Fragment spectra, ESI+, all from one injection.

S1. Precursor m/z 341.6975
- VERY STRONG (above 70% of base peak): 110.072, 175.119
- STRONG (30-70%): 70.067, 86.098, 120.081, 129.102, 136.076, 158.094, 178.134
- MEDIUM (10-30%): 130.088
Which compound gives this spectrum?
Fragments with one fitting formula: 136.076 C8H10NO+. Observed at 186 s.

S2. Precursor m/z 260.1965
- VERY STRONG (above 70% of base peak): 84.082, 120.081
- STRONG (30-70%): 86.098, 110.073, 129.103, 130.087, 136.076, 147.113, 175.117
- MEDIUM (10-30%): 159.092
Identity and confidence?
[M+H]+ of C12H25N3O3; a weak lead is isoleucyl-lysine, CCC(C)C(N)C(=O)NC(CCCCN)C(=O)O or something close to it. Class: Carboxylic acids and derivatives. Confidence 0.56. Observed at 194 s.
Annotated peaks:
- 130.087 C6H12NO2+
- 136.076 C8H10NO+
- 147.113 C6H15N2O2+
Structure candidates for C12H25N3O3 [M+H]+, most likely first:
- isoleucyl-lysine, CCC(C)C(N)C(=O)NC(CCCCN)C(=O)O 15%
- leucyllysine, CC(C)CC(N)C(=O)NC(CCCCN)C(=O)O 5%
- other 80%

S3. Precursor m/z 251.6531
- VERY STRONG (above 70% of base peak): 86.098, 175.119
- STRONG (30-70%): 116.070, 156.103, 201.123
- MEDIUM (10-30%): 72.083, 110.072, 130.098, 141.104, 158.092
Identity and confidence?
Unknown. Observed at 190 s.

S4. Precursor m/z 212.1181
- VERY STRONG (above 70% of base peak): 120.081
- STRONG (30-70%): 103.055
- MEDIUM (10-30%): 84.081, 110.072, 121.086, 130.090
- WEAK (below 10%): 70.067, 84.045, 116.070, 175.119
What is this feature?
Fragments with one fitting formula: 84.081 C5H10N+. Observed at 176 s.

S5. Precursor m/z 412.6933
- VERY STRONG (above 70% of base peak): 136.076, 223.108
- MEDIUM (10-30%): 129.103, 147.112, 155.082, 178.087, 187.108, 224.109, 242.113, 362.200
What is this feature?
Fragments with one fitting formula: 155.082 C7H11N2O2+, 136.076 C8H10NO+. Observed at 171 s.

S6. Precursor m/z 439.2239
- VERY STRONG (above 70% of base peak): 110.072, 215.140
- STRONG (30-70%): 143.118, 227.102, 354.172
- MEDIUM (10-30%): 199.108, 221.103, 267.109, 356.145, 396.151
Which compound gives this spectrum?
Fragments with one fitting formula: 143.118 C7H15N2O+. Observed at 193 s.

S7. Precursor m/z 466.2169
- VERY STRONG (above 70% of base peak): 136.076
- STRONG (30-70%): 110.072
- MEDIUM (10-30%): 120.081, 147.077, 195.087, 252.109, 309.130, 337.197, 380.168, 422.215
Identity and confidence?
Fragments with one fitting formula: 147.077 C5H11N2O3+, 136.076 C8H10NO+. Observed at 197 s.

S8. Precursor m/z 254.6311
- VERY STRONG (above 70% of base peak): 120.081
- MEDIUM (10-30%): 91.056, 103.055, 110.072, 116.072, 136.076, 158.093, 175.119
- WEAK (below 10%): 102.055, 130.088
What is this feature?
No confident match or formula. Observed at 186 s.

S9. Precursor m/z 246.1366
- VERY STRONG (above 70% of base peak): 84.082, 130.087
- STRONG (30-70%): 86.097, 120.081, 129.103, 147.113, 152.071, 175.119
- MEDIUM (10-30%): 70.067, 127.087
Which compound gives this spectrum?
Fragments with one fitting formula: 127.087 C6H11N2O+. Observed at 183 s.

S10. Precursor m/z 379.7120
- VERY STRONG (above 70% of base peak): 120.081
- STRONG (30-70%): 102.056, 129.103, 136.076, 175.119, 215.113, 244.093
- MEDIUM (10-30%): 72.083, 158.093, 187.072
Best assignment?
Fragments with one fitting formula: 136.076 C8H10NO+, 102.056 C4H8NO2+. Observed at 193 s.

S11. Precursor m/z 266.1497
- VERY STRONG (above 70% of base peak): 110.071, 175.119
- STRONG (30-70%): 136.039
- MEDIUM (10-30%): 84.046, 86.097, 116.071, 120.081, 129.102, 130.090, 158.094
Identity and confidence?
Fragments with one fitting formula: 116.071 C5H10NO2+, 110.071 C5H8N3+, 86.097 C5H12N+. Observed at 180 s.

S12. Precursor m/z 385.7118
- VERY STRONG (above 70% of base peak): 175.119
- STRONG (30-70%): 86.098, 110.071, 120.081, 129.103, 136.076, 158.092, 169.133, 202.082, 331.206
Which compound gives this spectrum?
Fragments with one fitting formula: 158.092 C6H12N3O2+, 136.076 C8H10NO+, 110.071 C5H8N3+. Observed at 200 s.

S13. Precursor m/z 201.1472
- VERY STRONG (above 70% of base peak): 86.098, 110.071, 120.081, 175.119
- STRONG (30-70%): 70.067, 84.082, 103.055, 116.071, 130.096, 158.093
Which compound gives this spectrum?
Fragments with one fitting formula: 110.071 C5H8N3+. Observed at 203 s.

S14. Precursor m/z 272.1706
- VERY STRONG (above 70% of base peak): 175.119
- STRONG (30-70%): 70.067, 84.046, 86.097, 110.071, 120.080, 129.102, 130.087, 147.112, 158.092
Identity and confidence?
Ion C11H22N5O3+, likely [M+H]+ of C11H21N5O3; structure open. Confidence 0.70. Observed at 175 s.
Annotated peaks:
- 86.097 C5H12N+
- 110.071 C5H8N3+
- 130.087 C6H12NO2+
- 147.112 C6H15N2O2+
- 158.092 C6H12N3O2+
- 175.119 C6H15N4O2+

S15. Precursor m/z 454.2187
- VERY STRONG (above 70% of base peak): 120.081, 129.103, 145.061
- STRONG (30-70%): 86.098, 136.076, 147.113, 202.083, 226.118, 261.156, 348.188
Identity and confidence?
Fragments with one fitting formula: 147.113 C6H15N2O2+, 145.061 C5H9N2O3+, 136.076 C8H10NO+. Ranked ion formulas (unconfirmed): C21H32N3O8+ (score 0.18, explains 87%). Observed at 188 s.

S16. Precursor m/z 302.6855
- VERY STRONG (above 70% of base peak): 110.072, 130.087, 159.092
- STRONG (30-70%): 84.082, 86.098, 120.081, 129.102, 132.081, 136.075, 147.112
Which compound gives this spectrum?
No confident match or formula. Observed at 186 s.

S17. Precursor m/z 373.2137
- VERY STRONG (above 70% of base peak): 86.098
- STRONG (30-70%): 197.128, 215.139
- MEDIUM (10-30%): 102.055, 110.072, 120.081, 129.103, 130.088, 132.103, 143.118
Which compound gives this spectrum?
Fragments with one fitting formula: 132.103 C6H14NO2+, 102.055 C4H8NO2+. Observed at 200 s.

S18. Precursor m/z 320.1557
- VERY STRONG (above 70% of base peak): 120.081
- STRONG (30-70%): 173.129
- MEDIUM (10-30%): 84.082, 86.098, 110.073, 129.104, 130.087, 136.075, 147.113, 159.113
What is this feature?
Fragments with one fitting formula: 147.113 C6H15N2O2+. Observed at 172 s.

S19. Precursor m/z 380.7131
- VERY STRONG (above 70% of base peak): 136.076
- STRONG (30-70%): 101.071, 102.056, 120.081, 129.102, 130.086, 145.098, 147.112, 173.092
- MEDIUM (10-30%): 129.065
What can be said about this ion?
Fragments with one fitting formula: 173.092 C7H13N2O3+, 147.112 C6H15N2O2+, 145.098 C6H13N2O2+, 136.076 C8H10NO+, 130.086 C6H12NO2+, 129.065 C5H9N2O2+, 102.056 C4H8NO2+, 101.071 C4H9N2O+. Observed at 179 s.

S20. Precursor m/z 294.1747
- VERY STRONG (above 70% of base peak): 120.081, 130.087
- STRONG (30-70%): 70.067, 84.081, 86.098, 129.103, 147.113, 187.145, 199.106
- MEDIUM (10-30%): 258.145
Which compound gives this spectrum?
Fragments with one fitting formula: 130.087 C6H12NO2+, 84.081 C5H10N+. Observed at 177 s.

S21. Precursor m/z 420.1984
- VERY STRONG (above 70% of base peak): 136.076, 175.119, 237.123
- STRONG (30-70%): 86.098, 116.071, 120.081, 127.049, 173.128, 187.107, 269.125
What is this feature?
Fragments with one fitting formula: 136.076 C8H10NO+, 116.071 C5H10NO2+. Observed at 179 s.

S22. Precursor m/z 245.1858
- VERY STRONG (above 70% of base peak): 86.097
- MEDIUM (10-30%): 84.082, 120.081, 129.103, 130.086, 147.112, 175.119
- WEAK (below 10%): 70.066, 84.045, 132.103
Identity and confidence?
Fragments with one fitting formula: 147.112 C6H15N2O2+, 130.086 C6H12NO2+. Observed at 189 s.

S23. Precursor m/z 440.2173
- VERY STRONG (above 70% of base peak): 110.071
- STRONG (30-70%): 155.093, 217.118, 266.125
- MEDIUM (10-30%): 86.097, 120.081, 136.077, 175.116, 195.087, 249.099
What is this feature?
Fragments with one fitting formula: 155.093 C6H11N4O+, 110.071 C5H8N3+, 86.097 C5H12N+. Observed at 173 s.

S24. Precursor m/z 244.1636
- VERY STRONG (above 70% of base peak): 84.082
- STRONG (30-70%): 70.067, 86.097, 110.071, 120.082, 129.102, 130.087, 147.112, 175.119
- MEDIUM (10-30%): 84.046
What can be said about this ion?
Fragments with one fitting formula: 147.112 C6H15N2O2+, 110.071 C5H8N3+. Observed at 180 s.

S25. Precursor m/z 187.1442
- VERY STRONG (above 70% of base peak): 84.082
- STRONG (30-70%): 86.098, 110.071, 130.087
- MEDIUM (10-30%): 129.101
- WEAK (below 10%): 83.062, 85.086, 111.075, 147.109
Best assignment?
Tentative composition C9H19N2O2+. This spectrum alone may not be enough to confirm it. Observed at 199 s.

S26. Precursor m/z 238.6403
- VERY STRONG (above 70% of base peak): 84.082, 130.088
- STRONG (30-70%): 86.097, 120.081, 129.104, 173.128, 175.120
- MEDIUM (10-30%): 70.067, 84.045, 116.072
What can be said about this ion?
Unknown. Observed at 169 s.

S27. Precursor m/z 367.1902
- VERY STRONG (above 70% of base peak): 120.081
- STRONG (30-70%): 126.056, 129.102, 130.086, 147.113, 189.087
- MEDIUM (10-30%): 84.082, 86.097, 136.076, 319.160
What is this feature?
Fragments with one fitting formula: 147.113 C6H15N2O2+, 136.076 C8H10NO+, 130.086 C6H12NO2+, 126.056 C6H8NO2+, 86.097 C5H12N+. Observed at 171 s.

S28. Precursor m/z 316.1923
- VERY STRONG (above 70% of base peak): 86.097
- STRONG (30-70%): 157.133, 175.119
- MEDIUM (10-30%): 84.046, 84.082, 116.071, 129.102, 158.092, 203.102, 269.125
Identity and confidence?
Tentative composition C19H26NO3+. This spectrum alone may not be enough to confirm it. Observed at 199 s.

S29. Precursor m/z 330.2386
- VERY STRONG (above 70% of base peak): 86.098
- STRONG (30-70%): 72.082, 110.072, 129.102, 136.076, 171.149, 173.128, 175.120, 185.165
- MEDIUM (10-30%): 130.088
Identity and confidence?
Tentative composition C16H32N3O4+. This spectrum alone may not be enough to confirm it. Confidence 0.56. Observed at 197 s.
Annotated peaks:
- 110.072 C5H8N3+
- 136.076 C8H10NO+
- 171.149 C9H19N2O+
- 173.128 C8H17N2O2+
- 185.165 C10H21N2O+

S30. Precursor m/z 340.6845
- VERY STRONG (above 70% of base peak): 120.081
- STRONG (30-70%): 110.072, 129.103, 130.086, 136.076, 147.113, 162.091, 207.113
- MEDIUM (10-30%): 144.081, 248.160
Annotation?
Fragments with one fitting formula: 136.076 C8H10NO+, 130.086 C6H12NO2+. Observed at 196 s.

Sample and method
Organism: Mus musculus
Acquired on: impact
Method: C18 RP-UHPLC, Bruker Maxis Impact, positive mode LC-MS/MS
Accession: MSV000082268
